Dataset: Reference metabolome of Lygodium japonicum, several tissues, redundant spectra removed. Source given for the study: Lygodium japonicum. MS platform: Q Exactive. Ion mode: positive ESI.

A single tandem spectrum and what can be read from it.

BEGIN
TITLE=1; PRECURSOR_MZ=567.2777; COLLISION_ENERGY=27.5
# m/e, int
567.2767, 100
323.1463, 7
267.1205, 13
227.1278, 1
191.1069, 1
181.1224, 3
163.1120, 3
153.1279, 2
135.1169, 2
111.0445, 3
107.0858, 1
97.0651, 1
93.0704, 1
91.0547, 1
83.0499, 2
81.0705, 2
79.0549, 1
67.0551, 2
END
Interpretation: Small ions: 163.1120 C11H15O+, 153.1279 C10H17O+, 135.1169 C10H15+, 111.0445 C6H7O2+, 107.0858 C8H11+, 97.0651 C6H9O+, 93.0704 C7H9+, 91.0547 C7H7+, 83.0499 C5H7O+, 81.0705 C6H9+, 79.0549 C6H7+. Ranked ion formulas (unconfirmed): C27H44NaO11+ (score 0.28, explains 95%).
